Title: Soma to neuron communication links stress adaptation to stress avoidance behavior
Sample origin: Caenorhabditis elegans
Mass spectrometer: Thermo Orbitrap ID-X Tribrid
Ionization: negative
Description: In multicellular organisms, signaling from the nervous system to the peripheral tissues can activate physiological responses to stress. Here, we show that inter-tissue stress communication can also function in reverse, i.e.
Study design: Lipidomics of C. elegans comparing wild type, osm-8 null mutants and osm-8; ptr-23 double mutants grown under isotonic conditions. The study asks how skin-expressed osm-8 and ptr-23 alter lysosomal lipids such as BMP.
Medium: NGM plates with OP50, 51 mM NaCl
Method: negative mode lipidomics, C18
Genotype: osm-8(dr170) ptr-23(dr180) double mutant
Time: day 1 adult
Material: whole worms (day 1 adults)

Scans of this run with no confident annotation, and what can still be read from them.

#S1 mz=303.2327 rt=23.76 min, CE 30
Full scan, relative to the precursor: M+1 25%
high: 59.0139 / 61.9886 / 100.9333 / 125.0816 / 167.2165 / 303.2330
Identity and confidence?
Best ion formula, uncertain: C20H31O2-. A better scan would help confirm this. Much of the strong signal is not assigned to this ion.

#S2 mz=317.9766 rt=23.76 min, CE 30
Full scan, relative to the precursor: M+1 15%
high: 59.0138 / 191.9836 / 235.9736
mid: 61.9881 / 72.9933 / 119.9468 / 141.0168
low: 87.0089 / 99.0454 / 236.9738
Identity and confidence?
Reads as salt cluster ion (C6H11NO8PNaK-). A better scan would help confirm this. (p = 0.93)

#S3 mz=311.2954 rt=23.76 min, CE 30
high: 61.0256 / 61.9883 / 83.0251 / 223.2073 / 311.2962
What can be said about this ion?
Best ion formula, uncertain: C20H39O2-. The spectrum may be mixed.

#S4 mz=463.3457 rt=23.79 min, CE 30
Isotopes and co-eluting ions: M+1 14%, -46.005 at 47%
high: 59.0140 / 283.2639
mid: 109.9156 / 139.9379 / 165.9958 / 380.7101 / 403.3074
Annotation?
Formula candidates: C25H51O5S- (score 0.27, explains 48%).

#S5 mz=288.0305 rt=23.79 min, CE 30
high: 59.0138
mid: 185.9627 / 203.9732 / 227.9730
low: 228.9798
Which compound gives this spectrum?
Formula candidates: C7H15NO7PS- (score 0.13, explains 83%). The spectrum may be mixed.

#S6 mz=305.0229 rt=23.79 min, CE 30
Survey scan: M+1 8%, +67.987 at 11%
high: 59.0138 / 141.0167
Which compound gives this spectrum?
Reads as salt cluster ion (C8H12O8Na3-). A better scan would help confirm this. (p = 0.95)

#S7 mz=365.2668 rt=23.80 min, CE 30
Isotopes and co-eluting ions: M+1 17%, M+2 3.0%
high: 283.2643 [C18H35O2-]
mid: 59.0138 [C2H3O2-] / 118.9694 / 119.9469 / 365.2681 [C20H38NaO4- (precursor)]
Identity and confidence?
Best ion formula, uncertain: C20H38NaO4-. Another ion of the same compound would help confirm this. (p = 0.68)

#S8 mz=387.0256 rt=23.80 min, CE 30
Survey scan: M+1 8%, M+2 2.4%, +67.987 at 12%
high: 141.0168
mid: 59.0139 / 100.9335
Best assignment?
Reads as salt cluster ion (C10H15O10Na4-). (p = 0.86)

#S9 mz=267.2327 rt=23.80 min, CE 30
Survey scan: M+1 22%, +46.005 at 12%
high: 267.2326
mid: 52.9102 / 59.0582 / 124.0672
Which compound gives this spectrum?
Best ion formula, uncertain: C17H31O2-. A better scan would help confirm this.

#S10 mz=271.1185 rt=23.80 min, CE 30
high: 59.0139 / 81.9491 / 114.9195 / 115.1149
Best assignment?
Best ion formula, uncertain: C13H19O6-. The spectrum may be mixed.

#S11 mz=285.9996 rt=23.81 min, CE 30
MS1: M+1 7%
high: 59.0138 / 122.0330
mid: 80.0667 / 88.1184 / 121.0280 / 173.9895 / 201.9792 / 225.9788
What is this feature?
Formula candidates: C6H10ClN3O6P- (score 0.20, explains 74%); C5H10N3O7P2- (score 0.11, explains 74%); C7H10Cl2N3O5- (score 0.08, explains 74%). Precursor loses C2H4O2 to 225.9788.

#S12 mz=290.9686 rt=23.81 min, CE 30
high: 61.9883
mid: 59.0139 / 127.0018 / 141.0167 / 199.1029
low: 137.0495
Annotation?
Formula candidates: C9H2F3N2O4S- (score 0.97, explains 45%).

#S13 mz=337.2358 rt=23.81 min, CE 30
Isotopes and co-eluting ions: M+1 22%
high: 255.2325 [C16H31O2-]
mid: 59.0139 [C2H3O2-] / 78.0202 / 143.9888 / 163.1835
Which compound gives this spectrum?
Best ion formula, uncertain: C18H34NaO4-. Another ion of the same compound would help confirm this. (p = 0.89)

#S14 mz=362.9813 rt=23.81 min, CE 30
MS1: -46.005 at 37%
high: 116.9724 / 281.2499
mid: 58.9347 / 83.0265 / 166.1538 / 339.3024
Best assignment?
Reads as salt cluster ion (C8H12O8ClNa4-). A better scan would help confirm this. (p = 0.87)

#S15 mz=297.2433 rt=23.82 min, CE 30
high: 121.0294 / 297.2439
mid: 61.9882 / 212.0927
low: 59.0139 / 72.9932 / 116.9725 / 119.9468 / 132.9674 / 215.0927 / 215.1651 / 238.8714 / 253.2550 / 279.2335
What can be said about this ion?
Composition C18H33O3-; not identified further. The spectrum may be mixed.

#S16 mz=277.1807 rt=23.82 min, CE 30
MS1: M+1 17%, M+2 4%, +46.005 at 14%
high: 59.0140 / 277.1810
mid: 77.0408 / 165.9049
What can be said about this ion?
Composition C17H25O3-; not identified further.

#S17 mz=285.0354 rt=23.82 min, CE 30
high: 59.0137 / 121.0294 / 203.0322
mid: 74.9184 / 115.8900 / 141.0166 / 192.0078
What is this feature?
Formula candidates: C10H9N2O8- (score 0.18, explains 48%). The spectrum may be mixed.

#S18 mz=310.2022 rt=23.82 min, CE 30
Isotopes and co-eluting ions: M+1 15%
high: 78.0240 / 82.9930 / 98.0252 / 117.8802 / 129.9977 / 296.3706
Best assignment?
Composition C17H28NO4-; not identified further. A better scan would help confirm this. Much of the strong signal is not assigned to this ion.

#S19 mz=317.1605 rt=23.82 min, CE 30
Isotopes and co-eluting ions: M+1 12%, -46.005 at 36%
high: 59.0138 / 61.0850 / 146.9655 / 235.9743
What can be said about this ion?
Best ion formula, uncertain: C15H25O7-. A better scan would help confirm this. Much of the strong signal is not assigned to this ion.

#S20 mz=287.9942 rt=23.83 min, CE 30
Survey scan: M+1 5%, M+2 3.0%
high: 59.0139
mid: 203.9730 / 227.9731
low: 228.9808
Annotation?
Formula candidates: C8H8N3O5P2- (score 0.66, explains 93%). Top candidate: [M-H]- of C8H9N3O5P2. Assuming C8H8N3O5P2-: main product ions: 227.9731 C6H4N3O3P2-, 203.9730 C4H4N3O3P2-, 59.0139 C2H3O2-. Precursor loses C2H4O2 to 227.9731.

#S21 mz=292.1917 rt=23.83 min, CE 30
high: 59.0139 [C2H3O2-] / 61.9883 / 193.1599 [C13H21O-] / 248.2026 [C16H26NO-]
mid: 53.9956
What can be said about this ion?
Best ion formula, uncertain: C17H26NO3-. Another ion of the same compound would help confirm this. (p = 0.88) The spectrum may be mixed.

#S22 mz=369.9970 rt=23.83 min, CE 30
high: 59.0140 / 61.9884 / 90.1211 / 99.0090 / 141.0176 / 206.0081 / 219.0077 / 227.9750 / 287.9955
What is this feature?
Reads as magnesium adduct ion (MgC16H9NO6Cl-). (p = 0.51) The spectrum may be mixed.

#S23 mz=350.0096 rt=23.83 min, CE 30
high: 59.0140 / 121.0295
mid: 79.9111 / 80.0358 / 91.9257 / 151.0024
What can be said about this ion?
Formula candidates: C15H10Cl2N3O3- (score 0.19, explains 75%).

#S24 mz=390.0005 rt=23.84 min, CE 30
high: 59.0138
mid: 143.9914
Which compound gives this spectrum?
Reads as salt cluster ion (C8H12NO11Na4-). (p = 0.97) The spectrum may be mixed.

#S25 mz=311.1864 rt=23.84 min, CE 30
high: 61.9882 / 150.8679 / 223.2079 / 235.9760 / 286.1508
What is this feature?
Best ion formula, uncertain: C17H27O5-. A better scan would help confirm this. The spectrum may be mixed.

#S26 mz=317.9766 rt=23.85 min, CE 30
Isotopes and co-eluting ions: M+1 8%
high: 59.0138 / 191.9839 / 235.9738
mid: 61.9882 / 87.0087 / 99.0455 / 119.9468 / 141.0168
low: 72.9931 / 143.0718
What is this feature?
Reads as salt cluster ion (C6H11NO8PNaK-). A better scan would help confirm this. (p = 0.93)

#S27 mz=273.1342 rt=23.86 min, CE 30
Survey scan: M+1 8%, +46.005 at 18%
high: 59.0138 [C2H3O2-] / 87.0088 [C3H3O3-] / 240.8707 / 273.1333 [C13H21O6- (precursor)]
mid: 61.9884 / 73.0295 [C3H5O2-] / 99.0454 [C5H7O2-] / 113.0610 [C6H9O2-] / 121.0297 [C7H5O2-] / 129.0558 [C6H9O3-] / 143.0714 [C7H11O3-] / 169.0874 [C9H13O3-] / 203.9735 / 213.0775 [C10H13O5-]
What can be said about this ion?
Best ion formula, uncertain: C13H21O6-. (p = 0.75)

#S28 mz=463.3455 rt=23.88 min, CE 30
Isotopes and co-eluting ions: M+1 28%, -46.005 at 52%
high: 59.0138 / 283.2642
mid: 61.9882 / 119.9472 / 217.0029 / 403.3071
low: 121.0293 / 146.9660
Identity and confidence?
Formula candidates: C25H51O5S- (score 0.34, explains 43%).

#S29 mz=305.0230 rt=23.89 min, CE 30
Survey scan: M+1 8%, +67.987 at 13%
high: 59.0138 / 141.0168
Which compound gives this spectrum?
Reads as salt cluster ion (C8H12O8Na3-). A better scan would help confirm this. (p = 0.95)
